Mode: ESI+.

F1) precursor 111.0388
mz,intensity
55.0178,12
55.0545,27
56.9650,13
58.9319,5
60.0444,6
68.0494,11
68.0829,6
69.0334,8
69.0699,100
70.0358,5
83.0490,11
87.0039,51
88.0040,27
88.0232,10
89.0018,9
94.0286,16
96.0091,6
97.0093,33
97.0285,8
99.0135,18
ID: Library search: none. Formula: undetermined. Small ions: 60.0444 C2H6NO+. tR 3.9 min.

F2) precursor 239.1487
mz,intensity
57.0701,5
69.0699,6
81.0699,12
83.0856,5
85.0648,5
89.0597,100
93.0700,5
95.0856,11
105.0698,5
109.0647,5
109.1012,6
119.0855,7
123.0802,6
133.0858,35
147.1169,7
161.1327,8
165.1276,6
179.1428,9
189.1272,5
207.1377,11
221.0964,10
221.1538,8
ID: [M+H]+ of C10H22O6; best candidate, uncertain: pentaethylene glycol, OCCOCCOCCOCCOCCO. Confidence 0.51. tR 3.9 min.
Peaks:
  57.0701 C4H9+ loss of C6H14O6
  69.0699 C5H9+ loss of C5H14O6
  81.0699 C6H9+ loss of C4H14O6
  83.0856 C6H11+ loss of C4H12O6
  85.0648 C5H9O+ loss of C5H14O5
  89.0597 C4H9O2+ loss of C6H14O4
  93.0700 C7H9+ loss of C3H14O6
  95.0856 C7H11+ loss of C3H12O6
  105.0698 C8H9+ loss of C2H14O6
  109.0647 C7H9O+ loss of C3H14O5
  109.1012 C8H13+ loss of C2H10O6
  119.0855 C9H11+ loss of CH12O6
  123.0802 C8H11O+ loss of C2H12O5
  133.0858 C6H13O3+ loss of C4H10O3
Chance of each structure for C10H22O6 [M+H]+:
  pentaethylene glycol, OCCOCCOCCOCCOCCO: 51%
  4-[2-[2-(2-hydroxyethoxy)ethoxy]ethoxy]butane-1,3-diol, OCCOCCOCCOCC(O)CCO: 3%
  something else: 46%

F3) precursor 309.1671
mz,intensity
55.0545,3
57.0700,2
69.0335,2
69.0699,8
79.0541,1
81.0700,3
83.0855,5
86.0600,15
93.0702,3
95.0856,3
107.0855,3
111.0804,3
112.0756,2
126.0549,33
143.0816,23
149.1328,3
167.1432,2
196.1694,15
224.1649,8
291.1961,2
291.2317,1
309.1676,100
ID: The ion is C15H26NaO5+. Another ion of the same compound would help confirm this. tR 3.9 min.

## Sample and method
Source given for the study: community of bacterial strains
MS platform: Q Exactive Plus
Preparation in this study: Strains grown in marine broth 14 days at 25 C, ethyl acetate extraction, C18 SPE cleanup, Hypersil GOLD C18 column, Q Exactive Plus, positive mode data-dependent MS/MS.
Setting: sponge inner cup
Material: bacterial culture ethyl acetate extract
Extract: ethyl acetate
Medium: marine broth
Method: Q Exactive Plus, C18, positive mode
Data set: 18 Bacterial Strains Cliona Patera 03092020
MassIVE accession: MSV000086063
